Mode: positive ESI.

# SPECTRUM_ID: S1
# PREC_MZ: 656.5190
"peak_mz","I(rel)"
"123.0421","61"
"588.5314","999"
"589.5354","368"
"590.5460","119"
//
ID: Likely inorganic or metal-containing ion. RT 12.2 min.

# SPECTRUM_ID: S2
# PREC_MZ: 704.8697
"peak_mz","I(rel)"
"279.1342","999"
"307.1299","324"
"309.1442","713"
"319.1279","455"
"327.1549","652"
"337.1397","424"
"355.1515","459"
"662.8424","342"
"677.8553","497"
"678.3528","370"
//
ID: Formula: undetermined. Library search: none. RT 4.6 min.

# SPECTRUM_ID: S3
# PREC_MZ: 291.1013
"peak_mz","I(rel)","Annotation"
"73.0110","144","C3H5S+"
"84.0443","396","C4H6NO+"
"99.0266","93","C5H7S+ (C6H12N2O5 lost)"
"116.0540","70",""
"130.0516","121","C8H6N2+•"
"145.0313","999","C6H9O2S+ (C5H10N2O3 lost)"
"146.0357","68",""
"147.0289","59","C5H7O5+ (C6H12N2S lost)"
"162.0587","109","C6H12NO2S+ (C5H7NO3 lost)"
"182.0635","46","C9H12NOS+ (C2H7NO4 lost)"
//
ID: Tentatively CC=CSCC(NC(=O)CCC(N)C(=O)O)C(=O)O (C11H18N2O5S, [M+H]+). Class: Carboxylic acids and derivatives. RT 2.5 min.
Candidates for C11H18N2O5S [M+H]+, with the chance of each: CC=CSCC(NC(=O)CCC(N)C(=O)O)C(=O)O 0.64; something else 0.36

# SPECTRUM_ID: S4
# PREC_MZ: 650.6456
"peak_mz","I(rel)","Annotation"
"252.2677","111",""
"253.2715","33",""
"264.2686","999","C18H34N+"
"265.2731","164",""
"282.2813","167",""
"283.2860","36",""
"609.4202","35",""
"632.6356","74","C42H82NO2+ (H2O lost)"
"633.6420","36",""
"648.4612","34",""
//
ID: Tentatively the lipid Cer 42:1;O2 (C42H83NO3, [M+H]+). RT 11.3 min.

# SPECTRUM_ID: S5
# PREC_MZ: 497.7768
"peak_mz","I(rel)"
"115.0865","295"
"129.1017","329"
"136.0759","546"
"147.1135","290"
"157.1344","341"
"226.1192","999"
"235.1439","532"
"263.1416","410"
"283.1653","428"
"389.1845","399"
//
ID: Fragments with one fitting formula: 136.0759 C8H10NO+, 115.0865 C5H11N2O+. Formula: undetermined. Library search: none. RT 3.8 min.

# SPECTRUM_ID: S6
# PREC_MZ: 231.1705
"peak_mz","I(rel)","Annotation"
"70.0673","28",""
"72.0811","999","C4H10N+ (C7H13NO3 lost)"
"73.0835","70",""
"86.0975","229",""
"116.0710","83","C5H10NO2+ (C6H13NO lost)"
"132.1010","107","C6H14NO2+ (C5H9NO lost)"
"144.9603","21",""
//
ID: Ion formula probably C11H23N2O3+. This spectrum alone may not be enough to confirm it. RT 2.9 min.

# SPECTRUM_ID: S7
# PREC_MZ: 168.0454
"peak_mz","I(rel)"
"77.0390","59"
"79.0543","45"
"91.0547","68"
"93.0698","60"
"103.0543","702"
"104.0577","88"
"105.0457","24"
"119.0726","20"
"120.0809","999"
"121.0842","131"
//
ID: Fragments with one fitting formula: 103.0543 C8H7+, 93.0698 C7H9+, 91.0547 C7H7+. Formula: undetermined. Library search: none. RT 0.8 min.

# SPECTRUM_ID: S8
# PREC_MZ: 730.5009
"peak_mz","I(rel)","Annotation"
"131.0863","39",""
"184.0743","128","C5H15NO4P+"
"239.2365","55","C16H31O+"
"259.2073","77",""
"302.2505","38",""
"313.2750","56","C19H37O3+"
"315.2325","107","C21H31O2+"
"571.4731","999","C37H63O4+ (C2H10NO5P lost)"
"572.4764","439",""
"573.4789","77",""
//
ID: Ion formula probably C39H73NO9P+. RT 9.2 min.

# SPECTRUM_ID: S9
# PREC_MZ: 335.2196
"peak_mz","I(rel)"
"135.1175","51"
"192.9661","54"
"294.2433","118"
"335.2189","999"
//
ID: Ion formula probably C18H32NaO4+. RT 6.5 min.

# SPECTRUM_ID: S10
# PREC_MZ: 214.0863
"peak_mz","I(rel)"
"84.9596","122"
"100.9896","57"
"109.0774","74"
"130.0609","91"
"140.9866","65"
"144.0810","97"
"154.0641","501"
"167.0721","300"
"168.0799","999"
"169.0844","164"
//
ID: Ion formula probably C13H12NO2+. This ion alone may not settle the call. RT 3.2 min.

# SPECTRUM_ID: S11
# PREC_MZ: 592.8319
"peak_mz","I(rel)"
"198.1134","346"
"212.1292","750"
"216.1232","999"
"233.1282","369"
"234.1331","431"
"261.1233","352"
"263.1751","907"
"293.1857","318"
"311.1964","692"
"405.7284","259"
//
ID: Formula: undetermined. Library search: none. RT 4.5 min.

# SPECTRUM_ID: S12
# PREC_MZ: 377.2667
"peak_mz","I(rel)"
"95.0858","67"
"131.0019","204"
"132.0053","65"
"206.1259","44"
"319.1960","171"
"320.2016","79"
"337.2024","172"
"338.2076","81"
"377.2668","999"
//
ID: The ion is C21H38NaO4+. This ion alone may not settle the call. RT 8.3 min.

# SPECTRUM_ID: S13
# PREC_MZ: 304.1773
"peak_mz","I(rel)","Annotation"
"98.0608","193","C5H8NO+"
"120.0818","176","C8H10N+ (C7H12N4O2 lost)"
"172.1115","173","C12H14N+ (C3H8N4O2 lost)"
"175.0854","124","C8H9N5+•"
"200.1063","171","C13H14NO+ (C2H8N4O lost)"
"217.1340","605","C13H17N2O+ (C2H5N3O lost)"
"218.1388","109",""
"245.1283","999","C14H17N2O2+ (CH5N3 lost)"
"246.1319","147",""
"304.1778","248","C15H22N5O2+ (precursor)"
//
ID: Tentatively N=C(N)NCCCC1NC(=O)C(Cc2ccccc2)NC1=O or a related isomer (C15H21N5O2, [M+H]+). Class: Carboxylic acids and derivatives. RT 2.8 min.
Candidates for C15H21N5O2 [M+H]+, with the chance of each: N=C(N)NCCCC1NC(=O)C(Cc2ccccc2)NC1=O 0.43; something else 0.57

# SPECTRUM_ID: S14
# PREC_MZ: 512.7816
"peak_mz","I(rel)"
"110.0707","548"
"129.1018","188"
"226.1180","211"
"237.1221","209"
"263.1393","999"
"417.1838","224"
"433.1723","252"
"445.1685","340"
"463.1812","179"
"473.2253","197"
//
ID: Formula: undetermined. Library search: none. RT 3.8 min.

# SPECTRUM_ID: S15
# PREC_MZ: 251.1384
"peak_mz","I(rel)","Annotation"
"84.9640","58",""
"117.0325","76",""
"135.0438","231","C8H7O2+ (C5H12N2O lost)"
"145.0263","149",""
"158.9296","51",""
"163.0383","999","C9H7O3+ caffeoyl acylium"
"164.0414","65",""
//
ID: [M+H]+ of C13H18N2O3, probably Caffeoyl putrescin, NCCCCNC(=O)C=Cc1ccc(O)c(O)c1. Class: Cinnamic acids and derivatives. RT 2.4 min.
Candidates for C13H18N2O3 [M+H]+, with the chance of each: Caffeoyl putrescin, NCCCCNC(=O)C=Cc1ccc(O)c(O)c1 0.87; something else 0.13

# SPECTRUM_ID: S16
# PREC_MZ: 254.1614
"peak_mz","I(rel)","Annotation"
"98.0612","83",""
"107.0502","27",""
"122.0988","28",""
"125.0709","168","C6H9N2O+ (C5H11N3O lost)"
"167.1177","269","C9H15N2O+ (C2H5N3O lost)"
"168.1206","34",""
"194.1286","37",""
"195.1128","999","C10H15N2O2+ (CH5N3 lost)"
"196.1161","88",""
"254.1608","92","C11H20N5O2+ (precursor)"
//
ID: Tentatively Verpacamide A, NC(N)=NCCCC1NC(=O)C2CCCN2C1=O or a related isomer (C11H19N5O2, [M+H]+). RT 0.8 min.
Candidates for C11H19N5O2 [M+H]+, with the chance of each: Verpacamide A, NC(N)=NCCCC1NC(=O)C2CCCN2C1=O 0.68; something else 0.32

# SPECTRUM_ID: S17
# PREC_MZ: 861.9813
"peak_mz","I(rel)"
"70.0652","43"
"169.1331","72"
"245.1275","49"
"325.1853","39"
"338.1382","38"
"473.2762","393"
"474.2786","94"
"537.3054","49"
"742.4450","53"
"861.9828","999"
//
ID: Fragments with one fitting formula: 70.0652 C4H8N+. Formula: undetermined. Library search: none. RT 5.3 min.

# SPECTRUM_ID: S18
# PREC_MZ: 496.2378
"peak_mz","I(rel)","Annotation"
"155.0426","189","C4H8N2NaO3+"
"278.1828","142","C10H24N5O4+"
"336.1907","236",""
"350.1706","99","C17H24N3O5+ (C3H11N2NaO3 lost)"
"364.1859","119",""
"382.1998","223",""
"407.2260","354","C18H32N4NaO5+ (C2H3NO3 lost)"
"479.2140","481",""
"480.2084","109","C19H31N5NaO8+ (CH4 lost)"
"496.2360","999","C20H35N5NaO8+ (precursor)"
//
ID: Ion C20H35N5NaO8+, likely [M+Na]+ of C20H35N5O8; structure open. RT 3.0 min.

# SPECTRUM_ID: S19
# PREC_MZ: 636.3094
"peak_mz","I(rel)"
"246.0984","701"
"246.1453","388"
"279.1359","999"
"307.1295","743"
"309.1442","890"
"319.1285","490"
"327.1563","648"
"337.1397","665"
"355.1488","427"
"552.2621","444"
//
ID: Formula: undetermined. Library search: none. RT 3.1 min.

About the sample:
Source given for the study: food metagenome
Mass spectrometer: maXis
Preparation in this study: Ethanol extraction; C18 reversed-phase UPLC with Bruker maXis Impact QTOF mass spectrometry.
Method: C18 RP-UPLC, Bruker maXis Impact QTOF
Material: food
Extract: ethanol
Project: ONR - Human Diet - QTOF
Keywords: food
MassIVE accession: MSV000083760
